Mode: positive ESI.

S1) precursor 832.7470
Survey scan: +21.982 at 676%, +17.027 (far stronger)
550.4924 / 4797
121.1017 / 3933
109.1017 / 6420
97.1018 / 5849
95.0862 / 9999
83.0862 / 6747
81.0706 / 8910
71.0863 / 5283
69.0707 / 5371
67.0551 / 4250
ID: Tentative composition C53H99O6+. Retention time: 1228 s. CE 27.5.

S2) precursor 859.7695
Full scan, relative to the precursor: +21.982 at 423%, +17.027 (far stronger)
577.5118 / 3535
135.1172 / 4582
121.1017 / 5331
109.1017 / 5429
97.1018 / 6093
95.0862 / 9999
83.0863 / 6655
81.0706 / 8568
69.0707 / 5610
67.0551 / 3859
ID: Tentative composition C55H101O6+. Retention time: 1228 s. CE 27.5.

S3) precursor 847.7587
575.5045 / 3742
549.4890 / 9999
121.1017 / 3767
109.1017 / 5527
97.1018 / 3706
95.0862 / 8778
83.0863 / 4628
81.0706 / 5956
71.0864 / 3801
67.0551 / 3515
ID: Tentative composition C53H100NO6+. Retention time: 1230 s. CE 27.5.

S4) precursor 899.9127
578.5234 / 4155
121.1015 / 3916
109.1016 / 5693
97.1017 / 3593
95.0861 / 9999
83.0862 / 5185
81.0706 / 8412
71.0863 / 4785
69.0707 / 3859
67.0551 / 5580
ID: Small ions: 109.1016 C8H13+, 97.1017 C7H13+, 95.0861 C7H11+, 83.0862 C6H11+, 81.0706 C6H9+, 71.0863 C5H11+, 69.0707 C5H9+, 67.0551 C5H7+. The spectrum may be mixed. Retention time: 1231 s. CE 27.5.

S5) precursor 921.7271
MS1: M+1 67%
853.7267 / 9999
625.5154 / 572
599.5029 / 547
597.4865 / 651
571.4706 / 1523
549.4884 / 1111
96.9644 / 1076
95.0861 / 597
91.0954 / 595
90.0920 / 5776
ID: Small ions: 95.0861 C7H11+, 90.0920 C4H12NO+. Retention time: 1232 s. CE 27.5.

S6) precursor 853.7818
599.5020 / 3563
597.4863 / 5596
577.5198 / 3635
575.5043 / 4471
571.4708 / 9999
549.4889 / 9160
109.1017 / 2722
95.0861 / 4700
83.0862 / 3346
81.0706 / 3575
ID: Small ions: 109.1017 C8H13+, 95.0861 C7H11+, 83.0862 C6H11+, 81.0706 C6H9+. The spectrum may be mixed. Retention time: 1232 s. CE 27.5.

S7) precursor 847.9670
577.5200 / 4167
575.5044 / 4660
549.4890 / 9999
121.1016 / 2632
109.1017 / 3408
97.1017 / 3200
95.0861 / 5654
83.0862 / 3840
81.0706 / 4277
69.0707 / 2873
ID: Small ions: 109.1017 C8H13+, 97.1017 C7H13+, 95.0861 C7H11+, 83.0862 C6H11+, 81.0706 C6H9+, 69.0707 C5H9+. The spectrum may be mixed. Retention time: 1233 s. CE 27.5.

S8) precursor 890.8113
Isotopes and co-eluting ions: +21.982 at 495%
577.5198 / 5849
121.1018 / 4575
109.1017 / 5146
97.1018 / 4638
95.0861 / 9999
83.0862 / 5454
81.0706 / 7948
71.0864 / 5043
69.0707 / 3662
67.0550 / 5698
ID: Tentative composition C56H106NO6+. Retention time: 1233 s. CE 27.5.

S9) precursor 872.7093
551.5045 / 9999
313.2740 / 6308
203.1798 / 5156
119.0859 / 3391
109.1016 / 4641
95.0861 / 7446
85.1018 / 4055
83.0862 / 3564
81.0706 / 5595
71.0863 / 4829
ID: Small ions: 119.0859 C9H11+, 109.1016 C8H13+, 95.0861 C7H11+, 85.1018 C6H13+, 83.0862 C6H11+, 81.0706 C6H9+, 71.0863 C5H11+. The spectrum may be mixed. Retention time: 1233 s. CE 27.5.

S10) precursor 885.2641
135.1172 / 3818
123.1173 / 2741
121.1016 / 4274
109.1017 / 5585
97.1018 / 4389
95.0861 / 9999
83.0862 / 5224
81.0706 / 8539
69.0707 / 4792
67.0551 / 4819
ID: Small ions: 109.1017 C8H13+, 97.1018 C7H13+, 95.0861 C7H11+, 83.0862 C6H11+, 81.0706 C6H9+, 69.0707 C5H9+, 67.0551 C5H7+. The spectrum may be mixed. Retention time: 1234 s. CE 27.5.

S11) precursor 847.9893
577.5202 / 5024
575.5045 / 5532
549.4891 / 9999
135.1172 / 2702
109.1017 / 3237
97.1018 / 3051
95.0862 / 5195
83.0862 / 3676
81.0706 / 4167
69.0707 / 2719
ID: Small ions: 109.1017 C8H13+, 97.1018 C7H13+, 95.0862 C7H11+, 83.0862 C6H11+, 81.0706 C6H9+, 69.0707 C5H9+. The spectrum may be mixed. Retention time: 1235 s. CE 27.5.

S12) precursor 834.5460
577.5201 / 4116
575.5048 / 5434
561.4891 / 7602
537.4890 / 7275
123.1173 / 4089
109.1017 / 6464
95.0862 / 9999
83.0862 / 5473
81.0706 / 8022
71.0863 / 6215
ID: Small ions: 109.1017 C8H13+, 95.0862 C7H11+, 83.0862 C6H11+, 81.0706 C6H9+, 71.0863 C5H11+. The spectrum may be mixed. Retention time: 1235 s. CE 27.5.

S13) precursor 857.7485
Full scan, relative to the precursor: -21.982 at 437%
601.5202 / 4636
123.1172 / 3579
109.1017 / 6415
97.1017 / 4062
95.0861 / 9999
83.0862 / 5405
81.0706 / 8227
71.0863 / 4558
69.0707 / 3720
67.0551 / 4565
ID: Small ions: 109.1017 C8H13+, 97.1017 C7H13+, 95.0861 C7H11+, 83.0862 C6H11+, 81.0706 C6H9+, 71.0863 C5H11+, 69.0707 C5H9+, 67.0551 C5H7+. Retention time: 1236 s. CE 27.5.

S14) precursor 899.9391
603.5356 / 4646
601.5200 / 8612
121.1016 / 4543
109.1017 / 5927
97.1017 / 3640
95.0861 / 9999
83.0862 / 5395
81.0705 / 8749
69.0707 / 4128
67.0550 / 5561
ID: Small ions: 109.1017 C8H13+, 97.1017 C7H13+, 95.0861 C7H11+, 83.0862 C6H11+, 81.0705 C6H9+, 69.0707 C5H9+, 67.0550 C5H7+. The spectrum may be mixed. Retention time: 1236 s. CE 27.5.

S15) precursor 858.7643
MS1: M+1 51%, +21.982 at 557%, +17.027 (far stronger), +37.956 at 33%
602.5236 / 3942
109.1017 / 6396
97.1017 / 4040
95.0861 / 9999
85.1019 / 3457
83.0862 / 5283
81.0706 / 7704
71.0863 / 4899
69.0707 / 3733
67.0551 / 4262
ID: Tentative composition C55H101O6+. Retention time: 1238 s. CE 27.5.

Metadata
Species: Homo sapiens
Instrument: Thermo Q Exactive Orbitrap
This injection: clinical group: healthy; extract: hexane phase (neutral lipids); material: adipose tissue; chromatography: Reversed phase; Thermo Accucore C18 (150 x 2.1mm,2.6um); sample source: Abdominal WAT; extraction phase: HEX
Data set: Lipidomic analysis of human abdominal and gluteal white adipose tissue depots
